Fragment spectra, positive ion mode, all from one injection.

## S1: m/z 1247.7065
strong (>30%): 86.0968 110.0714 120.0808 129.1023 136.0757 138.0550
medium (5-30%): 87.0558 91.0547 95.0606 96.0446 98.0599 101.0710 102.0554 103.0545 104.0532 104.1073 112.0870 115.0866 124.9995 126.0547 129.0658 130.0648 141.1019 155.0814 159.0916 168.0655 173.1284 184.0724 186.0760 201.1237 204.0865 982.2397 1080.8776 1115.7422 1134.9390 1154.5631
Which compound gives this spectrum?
Low-mass fragments fit 159.0916 C10H11N2+, 130.0648 C9H8N+, 129.0658 C5H9N2O2+, 120.0808 C8H10N+, 115.0866 C5H11N2O+, 112.0870 C5H10N3+, 110.0714 C5H8N3+, 104.1073 C5H14NO+, 103.0545 C8H7+, 102.0554 C4H8NO2+, 101.0710 C4H9N2O+, 96.0446 C5H6NO+, 95.0606 C5H7N2+, 91.0547 C7H7+, 87.0558 C3H7N2O+, 86.0968 C5H12N+. Commonly read as 120.0808 (phenylalanine immonium), 110.0714 (histidine immonium), 91.0547 (benzyl or tropylium), though other structures fit. It comes off at 357 s.

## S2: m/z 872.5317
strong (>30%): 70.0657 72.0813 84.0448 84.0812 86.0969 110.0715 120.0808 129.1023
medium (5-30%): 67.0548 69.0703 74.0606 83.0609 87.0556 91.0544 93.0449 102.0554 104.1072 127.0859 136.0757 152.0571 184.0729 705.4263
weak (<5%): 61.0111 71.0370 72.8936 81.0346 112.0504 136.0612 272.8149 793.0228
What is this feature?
Low-mass fragments fit 120.0808 C8H10N+, 110.0715 C5H8N3+, 104.1072 C5H14NO+, 102.0554 C4H8NO2+, 93.0449 C5H5N2+, 91.0544 C7H7+, 87.0556 C3H7N2O+, 86.0969 C5H12N+, 84.0812 C5H10N+, 84.0448 C4H6NO+, 83.0609 C4H7N2+, 74.0606 C3H8NO+, 72.0813 C4H10N+, 70.0657 C4H8N+, 69.0703 C5H9+, 67.0548 C5H7+. Commonly read as 120.0808 (phenylalanine immonium), 110.0715 (histidine immonium), 84.0812 (lysine or pipecolate immonium), though other structures fit. It comes off at 368 s.

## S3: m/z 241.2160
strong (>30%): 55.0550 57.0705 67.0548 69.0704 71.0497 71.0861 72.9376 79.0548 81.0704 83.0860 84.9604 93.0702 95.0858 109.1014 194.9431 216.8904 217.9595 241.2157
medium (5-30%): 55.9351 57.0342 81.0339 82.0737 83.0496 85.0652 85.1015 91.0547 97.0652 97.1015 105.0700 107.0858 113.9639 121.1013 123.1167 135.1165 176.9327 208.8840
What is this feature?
Tentatively the lipid FA 15:1 (C15H28O2, [M+H]+). It comes off at 450 s.
Peaks:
- 241.2157 C15H29O2+ (precursor)
- 123.1167 C9H15+
- 121.1013 C9H13+
- 109.1014 C8H13+
- 107.0858 C8H11+
- 105.0700 C8H9+
- 97.1015 C7H13+
- 97.0652 C6H9O+
- 95.0858 C7H11+
- 93.0702 C7H9+
- 91.0547 C7H7+
- 85.1015 C6H13+
- 85.0652 C5H9O+
- 83.0860 C6H11+
- 83.0496 C5H7O+
- 81.0704 C6H9+
- 81.0339 C5H5O+
- 79.0548 C6H7+
- 71.0861 C5H11+
- 71.0497 C4H7O+
- 69.0704 C5H9+
- 67.0548 C5H7+
- 57.0705 C4H9+
- 57.0342 C3H5O+
- 55.0550 C4H7+

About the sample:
Species: Mus musculus
Mass spectrometer: Q Exactive
Study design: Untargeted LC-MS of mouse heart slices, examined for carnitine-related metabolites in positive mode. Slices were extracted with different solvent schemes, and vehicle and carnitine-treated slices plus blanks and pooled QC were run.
Extract: dichloromethane-methanol (3:1)
Method: C8 column, positive mode, Q Exactive
Material: heart slices
Title: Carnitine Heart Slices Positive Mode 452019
